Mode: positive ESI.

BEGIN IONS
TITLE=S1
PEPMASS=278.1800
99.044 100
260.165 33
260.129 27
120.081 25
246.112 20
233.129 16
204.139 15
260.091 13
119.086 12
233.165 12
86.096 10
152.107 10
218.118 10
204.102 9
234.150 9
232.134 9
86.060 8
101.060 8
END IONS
Small ions: 101.060 C5H9O2+, 86.096 C5H12N+, 86.060 C4H8NO+. No confident formula. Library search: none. RT = 3.3 min

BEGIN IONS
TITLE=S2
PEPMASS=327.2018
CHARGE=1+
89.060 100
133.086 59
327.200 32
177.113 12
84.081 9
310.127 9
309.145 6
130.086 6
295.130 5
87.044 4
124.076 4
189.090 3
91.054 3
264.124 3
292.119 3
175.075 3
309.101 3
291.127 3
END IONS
Tentatively heptaethylene glycol, OCCOCCOCCOCCOCCOCCOCCO or a related isomer (C14H30O8, [M+H]+). (p = 0.68). RT = 3.3 min.
Structure candidates for C14H30O8 [M+H]+, most likely first: heptaethylene glycol, OCCOCCOCCOCCOCCOCCOCCO 14% | none of these 86%
Fragment ions: 87.044 C4H7O2+ | 89.060 C4H9O2+ | 133.086 C6H13O3+ | 177.113 C8H17O4+ | 327.200 C14H31O8+ (precursor)

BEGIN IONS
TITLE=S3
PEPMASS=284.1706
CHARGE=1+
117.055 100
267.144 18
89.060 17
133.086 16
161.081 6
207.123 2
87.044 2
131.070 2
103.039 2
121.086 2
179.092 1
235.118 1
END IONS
[M+NH4]+ of C11H22O7; best candidate, uncertain: COC(=O)COCCOCCOCCOCCO. Likely class: Carboxylic acids and derivatives. (p = 0.69). RT = 3.3 min.
Structure candidates for C11H22O7 [M+NH4]+, most likely first: COC(=O)COCCOCCOCCOCCO 69% | none of these 31%
Fragment ions: 89.060 C4H9O2+ | 117.055 C5H9O3+ | 133.086 C6H13O3+ | 267.144 C11H23O7+ (NH3 lost)

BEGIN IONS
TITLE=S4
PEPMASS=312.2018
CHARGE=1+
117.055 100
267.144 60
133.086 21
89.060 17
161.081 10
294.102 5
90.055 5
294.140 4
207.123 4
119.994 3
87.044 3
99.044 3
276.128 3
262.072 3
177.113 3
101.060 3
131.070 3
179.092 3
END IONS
Likely formula C13H26O7 ([M+NH4]+, ion C13H30NO7+). (p = 0.76). RT = 3.3 min.
Fragment ions: 89.060 C4H9O2+ | 117.055 C5H9O3+ | 133.086 C6H13O3+ | 161.081 C7H13O4+ | 267.144 C11H23O7+ (C2H7N lost)

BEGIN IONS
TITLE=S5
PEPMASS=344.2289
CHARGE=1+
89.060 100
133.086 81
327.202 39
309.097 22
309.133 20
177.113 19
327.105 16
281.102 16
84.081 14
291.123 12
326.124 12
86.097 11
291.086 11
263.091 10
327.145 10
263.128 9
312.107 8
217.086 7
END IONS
[M+NH4]+ of C14H30O8; probably heptaethylene glycol, OCCOCCOCCOCCOCCOCCOCCO or a near isomer. (p = 0.88). RT = 3.4 min.
Structure candidates for C14H30O8 [M+NH4]+, most likely first: heptaethylene glycol, OCCOCCOCCOCCOCCOCCOCCO 14% | none of these 86%
Fragment ions: 89.060 C4H9O2+ | 133.086 C6H13O3+ | 177.113 C8H17O4+ | 327.202 C14H31O8+ (NH3 lost)

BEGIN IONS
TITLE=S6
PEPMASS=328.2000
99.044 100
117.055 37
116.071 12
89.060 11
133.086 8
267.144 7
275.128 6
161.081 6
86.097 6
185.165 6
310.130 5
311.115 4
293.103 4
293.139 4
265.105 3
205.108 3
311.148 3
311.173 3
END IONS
Small ions: 133.086 C6H13O3+, 117.055 C5H9O3+, 116.071 C5H10NO2+, 99.044 C5H7O2+, 89.060 C4H9O2+, 86.097 C5H12N+. No confident formula. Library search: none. RT = 3.4 min

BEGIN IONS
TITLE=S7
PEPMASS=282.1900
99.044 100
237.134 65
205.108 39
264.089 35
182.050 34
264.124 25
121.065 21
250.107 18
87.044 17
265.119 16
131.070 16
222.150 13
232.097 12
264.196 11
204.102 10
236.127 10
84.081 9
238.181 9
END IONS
Small ions: 121.065 C8H9O+, 84.081 C5H10N+. No confident formula. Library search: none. RT = 3.4 min

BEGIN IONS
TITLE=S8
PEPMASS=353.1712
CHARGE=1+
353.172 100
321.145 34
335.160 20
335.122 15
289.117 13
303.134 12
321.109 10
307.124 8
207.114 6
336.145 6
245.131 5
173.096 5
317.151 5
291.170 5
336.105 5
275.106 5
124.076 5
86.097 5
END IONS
Best ion formula, uncertain: C17H25N2O6+. This scan alone may not settle the call. (p = 0.78). RT = 3.4 min.
Fragment ions: 86.097 C5H12N+ | 124.076 C7H10NO+ | 173.096 C12H13O+ | 207.114 C11H15N2O2+ | 291.170 C16H23N2O3+ (CH2O3 lost) | 303.134 C16H19N2O4+ (CH6O2 lost) | 317.151 C17H21N2O4+ (2 H2O lost) | 321.145 C16H21N2O5+ (CH4O lost) | 335.160 C17H23N2O5+ (H2O lost) | 336.145 C17H22NO6+ (NH3 lost) | 353.172 C17H25N2O6+ (precursor)

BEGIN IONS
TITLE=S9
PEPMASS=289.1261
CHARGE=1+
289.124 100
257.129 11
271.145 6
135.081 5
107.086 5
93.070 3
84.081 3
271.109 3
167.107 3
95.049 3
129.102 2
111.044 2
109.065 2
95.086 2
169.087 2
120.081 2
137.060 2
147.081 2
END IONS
Small ions: 137.060 C8H9O2+, 135.081 C9H11O+, 129.102 C6H13N2O+, 120.081 C8H10N+, 111.044 C6H7O2+, 109.065 C7H9O+, 107.086 C8H11+, 95.086 C7H11+, 95.049 C6H7O+, 93.070 C7H9+, 84.081 C5H10N+. Commonly read as 120.081 (phenylalanine immonium), 84.081 (lysine or pipecolate immonium), though other structures fit. No confident formula. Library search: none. RT = 3.4 min

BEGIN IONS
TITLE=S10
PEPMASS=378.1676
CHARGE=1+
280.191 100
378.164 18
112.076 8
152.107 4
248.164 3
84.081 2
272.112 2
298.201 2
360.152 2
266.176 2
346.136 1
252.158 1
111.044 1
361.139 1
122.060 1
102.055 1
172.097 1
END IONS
Losses from the precursor: H3PO4 to 280.191. Small ions: 112.076 C6H10NO+. No confident formula. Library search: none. RT = 3.4 min

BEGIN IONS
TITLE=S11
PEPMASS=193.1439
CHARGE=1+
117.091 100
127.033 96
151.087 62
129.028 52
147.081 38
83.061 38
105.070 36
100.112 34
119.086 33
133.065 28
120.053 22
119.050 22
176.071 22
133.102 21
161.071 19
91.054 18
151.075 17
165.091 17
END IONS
Ion formula C9H21O4+; adduct and structure open. This scan alone may not settle the call. RT = 3.4 min

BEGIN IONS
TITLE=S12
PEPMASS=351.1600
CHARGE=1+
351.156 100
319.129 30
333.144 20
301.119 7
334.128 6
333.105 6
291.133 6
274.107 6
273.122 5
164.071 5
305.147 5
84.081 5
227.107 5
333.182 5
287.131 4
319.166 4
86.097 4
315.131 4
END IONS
Small ions: 86.097 C5H12N+, 84.081 C5H10N+. Commonly read as 84.081 (lysine or pipecolate immonium), though other structures fit. No confident formula. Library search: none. RT = 3.5 min

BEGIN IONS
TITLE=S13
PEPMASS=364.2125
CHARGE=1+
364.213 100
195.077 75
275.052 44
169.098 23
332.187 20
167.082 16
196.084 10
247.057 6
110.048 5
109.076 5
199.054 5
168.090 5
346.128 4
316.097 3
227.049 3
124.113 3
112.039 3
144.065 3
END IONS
Best ion formula, uncertain: C20H30NO5+. This scan alone may not settle the call. Some main peaks are unassigned, so the spectrum may be mixed. RT = 3.5 min

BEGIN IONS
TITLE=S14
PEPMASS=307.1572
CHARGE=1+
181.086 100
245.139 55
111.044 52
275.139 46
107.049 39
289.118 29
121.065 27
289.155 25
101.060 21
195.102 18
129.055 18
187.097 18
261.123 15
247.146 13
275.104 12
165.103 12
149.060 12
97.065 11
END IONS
Small ions: 165.103 C9H13N2O+, 129.055 C6H9O3+, 121.065 C8H9O+, 107.049 C7H7O+, 101.060 C5H9O2+, 97.065 C6H9O+. No confident formula. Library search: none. RT = 3.5 min

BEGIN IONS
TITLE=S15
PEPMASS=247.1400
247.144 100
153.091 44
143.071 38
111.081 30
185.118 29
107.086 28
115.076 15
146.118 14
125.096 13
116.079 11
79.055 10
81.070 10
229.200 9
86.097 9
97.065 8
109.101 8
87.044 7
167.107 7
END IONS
Small ions: 146.118 C7H16NO2+, 125.096 C8H13O+, 115.076 C6H11O2+, 111.081 C7H11O+, 109.101 C8H13+, 107.086 C8H11+, 97.065 C6H9O+, 87.044 C4H7O2+, 86.097 C5H12N+. Commonly read as 86.097 (leucine or isoleucine immonium), though other structures fit. Ranked ion formulas (unconfirmed): C9H19N4O4+ (score 0.17, explains 72%). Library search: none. RT = 3.5 min

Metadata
Source given for the study: environmental samples
Mass spectrometer: Q Exactive
Sample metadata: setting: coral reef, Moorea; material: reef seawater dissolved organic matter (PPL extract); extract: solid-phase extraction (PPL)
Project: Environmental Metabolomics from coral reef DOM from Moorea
